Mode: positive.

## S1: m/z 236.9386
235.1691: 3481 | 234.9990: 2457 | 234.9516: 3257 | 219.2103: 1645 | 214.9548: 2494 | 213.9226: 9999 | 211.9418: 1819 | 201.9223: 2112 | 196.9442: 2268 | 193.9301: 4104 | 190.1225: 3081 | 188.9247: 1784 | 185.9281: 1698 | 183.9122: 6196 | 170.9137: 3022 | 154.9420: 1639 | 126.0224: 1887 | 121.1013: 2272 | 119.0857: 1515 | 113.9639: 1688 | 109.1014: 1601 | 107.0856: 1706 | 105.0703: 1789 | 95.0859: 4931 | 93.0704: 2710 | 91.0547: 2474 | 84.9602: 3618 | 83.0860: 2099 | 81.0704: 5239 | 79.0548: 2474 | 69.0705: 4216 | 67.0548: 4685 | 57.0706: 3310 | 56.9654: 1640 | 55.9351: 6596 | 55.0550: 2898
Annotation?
Reads as inorganic or metal-containing ion. A better scan would help confirm this. Confidence 0.78. Retention 93 s.

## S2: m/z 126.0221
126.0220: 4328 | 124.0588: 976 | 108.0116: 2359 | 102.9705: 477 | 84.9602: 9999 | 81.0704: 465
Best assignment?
The ion is C2H8NO3S+. Much of the strong signal is not assigned to this ion. Retention 95 s.

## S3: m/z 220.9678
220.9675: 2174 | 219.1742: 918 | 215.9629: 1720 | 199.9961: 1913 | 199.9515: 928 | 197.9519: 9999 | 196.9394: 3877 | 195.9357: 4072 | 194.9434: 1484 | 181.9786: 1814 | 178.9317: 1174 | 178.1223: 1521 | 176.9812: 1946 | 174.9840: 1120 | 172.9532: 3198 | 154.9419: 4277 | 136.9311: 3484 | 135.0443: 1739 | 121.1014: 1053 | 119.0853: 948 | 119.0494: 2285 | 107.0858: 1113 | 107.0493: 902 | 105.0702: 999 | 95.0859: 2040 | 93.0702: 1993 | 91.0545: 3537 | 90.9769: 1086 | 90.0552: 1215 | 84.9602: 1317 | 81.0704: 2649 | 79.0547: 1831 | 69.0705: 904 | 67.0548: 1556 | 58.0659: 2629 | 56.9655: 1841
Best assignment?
Likely iron adduct ion: FeC4H9N2O3S+. A better scan would help confirm this. Confidence 0.79. Retention 95 s.

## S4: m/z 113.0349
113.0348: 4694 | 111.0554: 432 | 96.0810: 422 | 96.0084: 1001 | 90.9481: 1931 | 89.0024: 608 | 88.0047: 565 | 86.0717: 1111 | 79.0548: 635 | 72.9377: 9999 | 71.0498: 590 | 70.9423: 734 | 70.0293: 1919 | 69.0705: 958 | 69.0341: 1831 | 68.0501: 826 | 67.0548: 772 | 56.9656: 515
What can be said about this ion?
The ion is C4H5N2O2+. A better scan would help confirm this. Retention 96 s.

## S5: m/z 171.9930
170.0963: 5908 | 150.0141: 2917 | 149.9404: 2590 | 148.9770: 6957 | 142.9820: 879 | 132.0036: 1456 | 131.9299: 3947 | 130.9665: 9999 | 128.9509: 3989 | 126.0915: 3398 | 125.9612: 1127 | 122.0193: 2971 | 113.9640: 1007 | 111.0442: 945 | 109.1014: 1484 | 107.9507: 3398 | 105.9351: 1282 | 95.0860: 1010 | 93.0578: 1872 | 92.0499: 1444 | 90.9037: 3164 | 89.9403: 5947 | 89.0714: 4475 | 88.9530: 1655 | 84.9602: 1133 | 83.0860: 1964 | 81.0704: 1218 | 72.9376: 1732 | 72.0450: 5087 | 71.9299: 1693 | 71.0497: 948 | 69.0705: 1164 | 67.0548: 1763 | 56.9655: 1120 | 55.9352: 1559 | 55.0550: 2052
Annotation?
Reads as inorganic or metal-containing ion. A better scan would help confirm this. Confidence 0.78. Retention 96 s.

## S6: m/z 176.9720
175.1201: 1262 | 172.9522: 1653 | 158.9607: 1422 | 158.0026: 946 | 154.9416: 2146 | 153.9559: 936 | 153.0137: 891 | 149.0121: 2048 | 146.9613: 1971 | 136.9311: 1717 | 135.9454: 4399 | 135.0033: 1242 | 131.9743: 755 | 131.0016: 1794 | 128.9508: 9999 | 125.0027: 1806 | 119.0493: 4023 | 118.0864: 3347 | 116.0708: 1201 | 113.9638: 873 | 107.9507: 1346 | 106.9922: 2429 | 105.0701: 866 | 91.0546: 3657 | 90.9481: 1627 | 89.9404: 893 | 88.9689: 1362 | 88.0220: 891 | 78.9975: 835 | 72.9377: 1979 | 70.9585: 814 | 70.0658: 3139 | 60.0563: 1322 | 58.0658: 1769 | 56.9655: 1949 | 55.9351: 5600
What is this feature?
Reads as inorganic or metal-containing ion. Confidence 0.80. Retention 96 s.

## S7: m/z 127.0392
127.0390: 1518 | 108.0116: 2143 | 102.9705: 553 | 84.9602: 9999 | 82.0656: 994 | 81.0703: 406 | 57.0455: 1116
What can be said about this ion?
Ion formula probably C6H7O3+. This spectrum alone may not be enough to confirm it. Much of the strong signal is not assigned to this ion. Retention 97 s.

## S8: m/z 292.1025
274.0913: 2649 | 268.9256: 2131 | 268.8889: 759 | 267.8819: 2771 | 250.8788: 959 | 248.1271: 756 | 232.0811: 824 C9H14NO6+ loss of C2H4O2 | 214.0704: 898 C9H12NO5+ loss of C2H6O3 | 197.0437: 803 | 167.0337: 1680 C8H7O4+ | 159.0278: 9999 | 137.0455: 830 C4H9O5+ | 130.0496: 1874 C5H8NO3+ | 123.0443: 1020 C7H7O2+ | 121.0283: 5078 C7H5O2+ | 120.0815: 768 C8H10N+ | 112.0396: 857 C5H6NO2+ | 109.1013: 915 C8H13+ | 107.0856: 852 C8H11+ | 95.0859: 2907 C7H11+ | 95.0494: 1717 C6H7O+ | 93.0702: 1137 C7H9+ | 91.0546: 2488 C7H7+ | 84.9600: 2890 | 84.0449: 3535 C4H6NO+ | 83.0495: 797 C5H7O+ | 81.0702: 3059 C6H9+ | 81.0341: 1068 C5H5O+ | 79.0545: 1808 C6H7+ | 70.0656: 1006 C4H8N+ | 69.0705: 861 C5H9+ | 68.0502: 778 C4H6N+ | 67.0549: 1998 C5H7+ | 60.0450: 1808 C2H6NO+ | 56.9655: 969 | 55.0549: 1031 C4H7+
Best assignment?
The ion is C11H18NO8+. A better scan would help confirm this. Confidence 0.97. Retention 97 s.

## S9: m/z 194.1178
194.1175: 9999 C11H16NO2+ (precursor) | 188.9244: 1350 | 176.9327: 1001 | 172.9526: 3288 | 170.9732: 560 | 170.9140: 1387 | 154.9417: 4021 | 136.9311: 2678 | 136.0477: 757 | 135.1165: 586 C10H15+ loss of CHNO2 | 135.0803: 608 C9H11O+ loss of C2H5NO | 135.0441: 9540 C8H7O2+ loss of C3H9N | 133.1013: 712 C10H13+ loss of CH3NO2 | 133.0648: 784 C9H9O+ loss of C2H7NO | 131.9518: 562 | 119.0856: 702 C9H11+ loss of C2H5NO2 | 109.0650: 710 C7H9O+ loss of C4H7NO | 107.0857: 840 C8H11+ loss of C3H5NO2 | 107.0494: 1659 C7H7O+ loss of C4H9NO | 105.0701: 1205 C8H9+ loss of C3H7NO2 | 98.9758: 594 | 95.0858: 1074 C7H11+ loss of C4H5NO2 | 95.0497: 681 C6H7O+ loss of C5H9NO | 93.0703: 1274 C7H9+ | 91.0546: 1118 C7H7+ | 89.0601: 932 | 84.9603: 521 | 83.0496: 520 C5H7O+ | 81.0704: 1341 C6H9+ | 81.0340: 1372 C5H5O+ | 79.0548: 1279 C6H7+ | 69.0705: 708 C5H9+ | 67.0548: 1147 C5H7+ | 58.0658: 2702 C3H8N+ | 56.9655: 1080 | 55.0550: 554 C4H7+
What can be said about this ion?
C11H16NO2+; most likely C11H15NO2 as [M+H]+. No structure assigned. Confidence 0.72. Retention 98 s.

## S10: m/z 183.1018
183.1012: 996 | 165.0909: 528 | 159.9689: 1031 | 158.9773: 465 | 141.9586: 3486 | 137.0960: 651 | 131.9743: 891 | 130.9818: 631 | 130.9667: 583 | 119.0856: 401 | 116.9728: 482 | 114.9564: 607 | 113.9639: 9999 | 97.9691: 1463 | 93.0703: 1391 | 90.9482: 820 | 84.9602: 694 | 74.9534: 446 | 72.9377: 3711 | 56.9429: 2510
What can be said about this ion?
Ion formula probably C10H15O3+. This spectrum alone may not be enough to confirm it. Much of the strong signal is not assigned to this ion. Retention 99 s.

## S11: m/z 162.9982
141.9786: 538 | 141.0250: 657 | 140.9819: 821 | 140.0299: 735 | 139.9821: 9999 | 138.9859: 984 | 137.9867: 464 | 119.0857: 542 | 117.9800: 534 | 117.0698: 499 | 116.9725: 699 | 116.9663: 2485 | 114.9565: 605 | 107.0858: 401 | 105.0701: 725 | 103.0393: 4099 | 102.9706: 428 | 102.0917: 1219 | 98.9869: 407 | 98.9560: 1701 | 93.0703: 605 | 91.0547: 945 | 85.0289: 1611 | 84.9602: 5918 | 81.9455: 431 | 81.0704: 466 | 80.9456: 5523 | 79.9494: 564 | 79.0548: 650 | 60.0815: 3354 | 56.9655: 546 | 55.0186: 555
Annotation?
Reads as inorganic or metal-containing ion. A better scan would help confirm this. Confidence 0.78. Retention 99 s.

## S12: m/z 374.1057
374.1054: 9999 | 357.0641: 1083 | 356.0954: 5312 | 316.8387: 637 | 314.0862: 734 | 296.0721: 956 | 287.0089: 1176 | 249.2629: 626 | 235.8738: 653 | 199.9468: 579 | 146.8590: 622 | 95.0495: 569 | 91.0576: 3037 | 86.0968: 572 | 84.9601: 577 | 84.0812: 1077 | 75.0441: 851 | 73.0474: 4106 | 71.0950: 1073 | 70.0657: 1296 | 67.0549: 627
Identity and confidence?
The ion is C13H21NNaO10+. A better scan would help confirm this. Retention 100 s.

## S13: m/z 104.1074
104.1073: 9999 C5H14NO+ (precursor) | 102.1281: 123 | 102.0917: 387 | 102.0552: 126 | 97.0080: 187 | 88.0236: 114 | 87.0683: 193 | 87.0445: 456 | 86.0604: 194 | 86.0322: 100 | 85.0288: 735 | 84.9602: 464 | 84.0448: 147 | 79.0548: 102 | 79.0184: 466 | 78.9976: 175 | 70.0132: 323 | 69.0340: 110 | 61.0403: 212 | 60.9871: 128 | 60.9583: 126 | 60.0815: 2408 C3H10N+ loss of C2H4O | 60.0451: 631 C2H6NO+ loss of C3H8 | 58.0658: 1224 C3H8N+ loss of C2H6O | 57.0706: 105 C4H9+ loss of CH5NO | 57.0342: 114 C3H5O+ loss of C2H9N | 56.9655: 1158 | 56.0502: 134 C3H6N+ loss of C2H8O
Which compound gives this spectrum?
Ion formula probably C5H14NO+. Confidence 0.83. Retention 101 s.

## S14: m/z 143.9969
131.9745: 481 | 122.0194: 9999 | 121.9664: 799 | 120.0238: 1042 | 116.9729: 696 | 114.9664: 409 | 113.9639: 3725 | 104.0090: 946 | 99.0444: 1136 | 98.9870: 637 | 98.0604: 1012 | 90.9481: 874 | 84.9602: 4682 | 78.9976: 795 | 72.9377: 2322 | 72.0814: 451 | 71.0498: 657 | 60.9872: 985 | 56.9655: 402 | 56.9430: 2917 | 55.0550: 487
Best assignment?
Reads as inorganic or metal-containing ion. A better scan would help confirm this. Confidence 0.78. Retention 101 s.

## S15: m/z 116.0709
116.0708: 2917 C5H10NO2+ (precursor) | 114.0915: 5786 | 114.0664: 7436 | 97.0651: 725 | 92.9485: 487 | 87.0558: 453 | 87.0444: 820 C4H7O2+ loss of CH3N | 86.0718: 796 | 80.9457: 578 | 79.0548: 725 | 76.9335: 538 | 74.9382: 1750 | 73.9382: 521 | 72.9377: 871 | 72.0814: 5829 C4H10N+ loss of CO2 | 72.0449: 632 C3H6NO+ loss of C2H4O | 71.0690: 456 | 70.0657: 9999 C4H8N+ loss of CH2O2 | 69.0705: 2145 | 59.0737: 2783 | 58.0658: 2780 C3H8N+ loss of C2H2O2 | 56.9655: 598 | 55.0550: 912 C4H7+ loss of CH3NO2 | 55.0186: 539 C3H3O+ loss of C2H7NO
Annotation?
[M+H]+ of C5H9NO2; best candidate, uncertain: Proline, O=C(O)C1CCCN1. Likely class: Carboxylic acids and derivatives. Confidence 0.65. Retention 101 s.
Structure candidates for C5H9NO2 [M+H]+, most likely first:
  Proline, O=C(O)C1CCCN1, p=0.65
  2-imino-3-methylbutanoic acid, CC(C)C(=N)C(=O)O, p=0.04
  2-(prop-1-enylamino)acetic acid, CC=CNCC(=O)O, p=0.03
  something else, p=0.28

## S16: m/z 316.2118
316.2109: 9999 C16H30NO5+ (precursor) | 294.0678: 2683 | 293.8604: 792 | 292.9005: 640 | 283.8741: 613 | 281.8585: 566 | 274.9184: 602 | 269.8807: 635 | 264.9297: 757 | 216.1227: 5488 C10H18NO4+ | 179.0338: 1664 | 174.9002: 671 | 159.0650: 2585 C7H11O4+ | 155.0700: 461 C8H11O3+ | 151.0387: 694 C8H7O3+ | 149.0606: 648 C9H9O2+ | 123.1169: 561 C9H15+ | 117.0703: 1640 C9H9+ | 115.0391: 1775 C5H7O3+ | 102.0916: 2042 C5H12NO+ | 99.0442: 1659 C5H7O2+ | 95.0858: 844 C7H11+ | 91.0545: 795 C7H7+ | 86.0969: 499 C5H12N+ | 85.0653: 2184 C5H9O+ | 84.9603: 926 | 84.0813: 864 C5H10N+ | 84.0449: 490 C4H6NO+ | 81.0705: 2060 C6H9+ | 79.0551: 965 C6H7+ | 71.0862: 618 C5H11+ | 70.0657: 897 C4H8N+ | 67.0550: 761 C5H7+ | 57.0707: 974 C4H9+ | 56.9656: 539 | 55.0549: 717 C4H7+
Best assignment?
[M+H]+ of C16H29NO5; best candidate, uncertain: COC(=O)CCC(=O)OCCN1C(C)(C)CC(O)CC1(C)C. Confidence 0.68. Retention 103 s.
Structure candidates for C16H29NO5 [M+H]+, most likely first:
  COC(=O)CCC(=O)OCCN1C(C)(C)CC(O)CC1(C)C, p=0.68
  something else, p=0.32

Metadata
Organism: Mus musculus
Acquired on: Q Exactive
Preparation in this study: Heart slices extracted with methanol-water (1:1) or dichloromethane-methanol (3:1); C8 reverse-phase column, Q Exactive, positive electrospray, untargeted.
Latitude and longitude as deposited: 35.19 N, 97.44 W
Extract: methanol-water (1:1)
Material: heart slices
Method: C8 column, positive mode, Q Exactive
Title: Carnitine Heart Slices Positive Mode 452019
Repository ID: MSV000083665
